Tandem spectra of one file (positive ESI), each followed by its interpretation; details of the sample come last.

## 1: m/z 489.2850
173.1326  1.000; 119.0857  0.886 C9H11+; 99.0805  0.869 C6H11O+; 203.1433  0.849 C14H19O+; 159.1170  0.788; 145.1012  0.723; 471.3153  0.691; 171.1169  0.634; 107.0856  0.621 C8H11+; 95.0856  0.620 C7H11+; 161.1324  0.590; 157.1013  0.564; 133.1012  0.543; 453.3034  0.542; 131.0857  0.515; 113.0598  0.502 C6H9O2+; 105.0700  0.500 C8H9+; 121.1012  0.495
-> Tentative composition C28H41O7+. This ion alone may not settle the call. It comes off at 3.9 min.

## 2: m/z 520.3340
484.2772  1.000; 203.1431  0.698 C14H19O+; 466.2648  0.682; 502.2870  0.637; 159.1169  0.551; 145.1010  0.549; 204.1465  0.541; 185.1323  0.517 C14H17+; 436.2549  0.479 C20H38NO9+ (loss of C2H12O3); 186.1362  0.475; 160.1205  0.468; 175.1116  0.449 C12H15O+; 119.0859  0.441 C9H11+; 157.1014  0.372; 173.1324  0.370; 474.3297  0.365; 105.0699  0.354 C8H9+; 176.1159  0.352
-> Composition C22H50NO12+; not identified further. Likely class: Organooxygen compounds. This scan alone may not settle the call. It comes off at 3.9 min.

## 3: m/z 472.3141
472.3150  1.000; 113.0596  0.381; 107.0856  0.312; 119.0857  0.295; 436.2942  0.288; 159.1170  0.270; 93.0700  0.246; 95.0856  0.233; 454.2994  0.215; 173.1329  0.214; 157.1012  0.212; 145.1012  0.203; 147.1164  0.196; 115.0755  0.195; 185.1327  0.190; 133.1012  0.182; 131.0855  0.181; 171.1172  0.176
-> Composition C29H43O5+; not identified further. What was isolated is the M+1 isotope of that ion. It comes off at 4.0 min.

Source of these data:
Source given for the study: environmental samples
Acquired on: Q Exactive
Method: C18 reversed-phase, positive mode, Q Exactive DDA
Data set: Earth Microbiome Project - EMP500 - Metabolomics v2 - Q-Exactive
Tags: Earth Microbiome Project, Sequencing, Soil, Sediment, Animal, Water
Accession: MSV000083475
